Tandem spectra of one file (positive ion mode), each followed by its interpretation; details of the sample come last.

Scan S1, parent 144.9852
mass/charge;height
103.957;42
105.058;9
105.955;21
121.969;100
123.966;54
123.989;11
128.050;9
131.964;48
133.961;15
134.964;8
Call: Likely inorganic or metal-containing ion. Estimated probability 0.80. Observed at 605 s.

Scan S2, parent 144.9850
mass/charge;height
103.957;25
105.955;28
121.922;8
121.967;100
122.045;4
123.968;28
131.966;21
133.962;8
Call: Likely inorganic or metal-containing ion. A better scan would help confirm this. Estimated probability 0.63. Observed at 575 s.

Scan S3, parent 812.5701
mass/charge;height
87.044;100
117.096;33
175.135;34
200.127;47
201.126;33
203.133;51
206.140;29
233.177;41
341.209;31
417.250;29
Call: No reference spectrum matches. Formula: undetermined. By mass alone: 87.044 C4H7O2+. Observed at 604 s.

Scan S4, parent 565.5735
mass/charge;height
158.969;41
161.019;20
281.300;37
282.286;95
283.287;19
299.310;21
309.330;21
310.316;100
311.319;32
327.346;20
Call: Best ion formula, uncertain: C36H73N2O2+. A better scan would help confirm this. Much of the strong signal is not assigned to this ion. Observed at 611 s.

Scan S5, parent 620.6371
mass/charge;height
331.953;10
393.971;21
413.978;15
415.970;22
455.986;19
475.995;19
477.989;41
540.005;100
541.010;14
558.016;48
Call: Likely inorganic or metal-containing ion. Estimated probability 0.80. Observed at 245 s.

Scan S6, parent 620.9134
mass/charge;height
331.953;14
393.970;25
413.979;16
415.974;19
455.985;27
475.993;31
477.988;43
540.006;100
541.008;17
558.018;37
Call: Likely inorganic or metal-containing ion. Estimated probability 0.80. Observed at 166 s.

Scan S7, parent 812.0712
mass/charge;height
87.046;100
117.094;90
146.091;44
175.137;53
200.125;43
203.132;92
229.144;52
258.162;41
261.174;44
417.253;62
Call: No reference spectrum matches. Formula: undetermined. By mass alone: 146.091 C5H12N3O2+, 87.046 C4H7O2+. Observed at 603 s.

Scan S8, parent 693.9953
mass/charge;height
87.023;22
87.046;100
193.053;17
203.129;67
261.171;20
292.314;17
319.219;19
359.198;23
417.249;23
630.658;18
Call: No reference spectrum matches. Formula: undetermined. By mass alone: 87.046 C4H7O2+. Observed at 566 s.

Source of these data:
Instrument: maXis
Study design: Untargeted LC-MS metabolomics of human breast milk samples to detect maternal drugs and dietary compounds in milk. The runs are milk samples from mothers plus blanks; there is no experimental group design.
Sample metadata: method: RPLC positive mode, maXis impact HD; run type: blank
Data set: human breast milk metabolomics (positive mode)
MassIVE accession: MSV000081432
